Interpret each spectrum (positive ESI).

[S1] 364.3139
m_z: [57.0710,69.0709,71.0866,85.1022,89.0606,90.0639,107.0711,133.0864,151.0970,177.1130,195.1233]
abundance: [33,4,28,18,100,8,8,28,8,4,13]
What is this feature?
By mass alone: 107.0711 C4H11O3+, 89.0606 C4H9O2+, 85.1022 C6H13+, 71.0866 C5H11+, 57.0710 C4H9+. RT 713 s.

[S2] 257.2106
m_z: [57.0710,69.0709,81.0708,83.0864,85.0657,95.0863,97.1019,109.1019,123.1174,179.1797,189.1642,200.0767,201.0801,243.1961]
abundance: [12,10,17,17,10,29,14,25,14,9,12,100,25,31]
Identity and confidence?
By mass alone: 123.1174 C9H15+, 109.1019 C8H13+, 97.1019 C7H13+, 95.0863 C7H11+, 85.0657 C5H9O+, 83.0864 C6H11+, 81.0708 C6H9+, 69.0709 C5H9+, 57.0710 C4H9+. RT 719 s.

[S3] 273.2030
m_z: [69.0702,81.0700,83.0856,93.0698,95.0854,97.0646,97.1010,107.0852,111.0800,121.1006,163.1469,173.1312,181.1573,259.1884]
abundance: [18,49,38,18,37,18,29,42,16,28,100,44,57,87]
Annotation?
By mass alone: 69.0702 C5H9+. RT 740 s.

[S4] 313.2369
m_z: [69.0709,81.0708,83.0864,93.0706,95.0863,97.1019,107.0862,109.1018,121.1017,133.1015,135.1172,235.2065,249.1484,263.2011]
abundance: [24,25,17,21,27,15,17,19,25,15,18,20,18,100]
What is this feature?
By mass alone: 109.1018 C8H13+, 107.0862 C8H11+, 97.1019 C7H13+, 95.0863 C7H11+, 93.0706 C7H9+, 83.0864 C6H11+, 81.0708 C6H9+, 69.0709 C5H9+. RT 720 s.

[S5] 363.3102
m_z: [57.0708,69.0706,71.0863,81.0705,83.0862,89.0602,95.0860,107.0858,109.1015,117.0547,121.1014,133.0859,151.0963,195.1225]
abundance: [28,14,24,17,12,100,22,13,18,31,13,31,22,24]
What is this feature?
By mass alone: 95.0860 C7H11+, 89.0602 C4H9O2+, 83.0862 C6H11+, 81.0705 C6H9+, 71.0863 C5H11+, 69.0706 C5H9+, 57.0708 C4H9+. RT 725 s.

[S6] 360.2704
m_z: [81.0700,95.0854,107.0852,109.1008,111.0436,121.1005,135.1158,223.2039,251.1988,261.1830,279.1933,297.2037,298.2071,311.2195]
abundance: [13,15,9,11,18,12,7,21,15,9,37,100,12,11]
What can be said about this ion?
By mass alone: 81.0700 C6H9+. RT 742 s.

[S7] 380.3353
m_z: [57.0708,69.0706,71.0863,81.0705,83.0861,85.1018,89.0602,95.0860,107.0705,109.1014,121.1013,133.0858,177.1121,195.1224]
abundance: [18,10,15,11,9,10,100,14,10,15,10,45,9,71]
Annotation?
By mass alone: 95.0860 C7H11+, 89.0602 C4H9O2+, 85.1018 C6H13+, 83.0861 C6H11+, 81.0705 C6H9+, 71.0863 C5H11+, 69.0706 C5H9+, 57.0708 C4H9+. RT 725 s.

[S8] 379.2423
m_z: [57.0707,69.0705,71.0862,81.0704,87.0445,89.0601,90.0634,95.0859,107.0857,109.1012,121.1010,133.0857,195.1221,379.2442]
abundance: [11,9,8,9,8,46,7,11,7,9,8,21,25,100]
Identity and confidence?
By mass alone: 95.0859 C7H11+, 89.0601 C4H9O2+, 87.0445 C4H7O2+, 81.0704 C6H9+, 71.0862 C5H11+, 69.0705 C5H9+, 57.0707 C4H9+. RT 733 s.

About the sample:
Listed for the study as a whole: Synechococcus, environmental samples
Mass spectrometer: Q Exactive
This injection: method: Pos mode, MS2; material: marine DOM
Data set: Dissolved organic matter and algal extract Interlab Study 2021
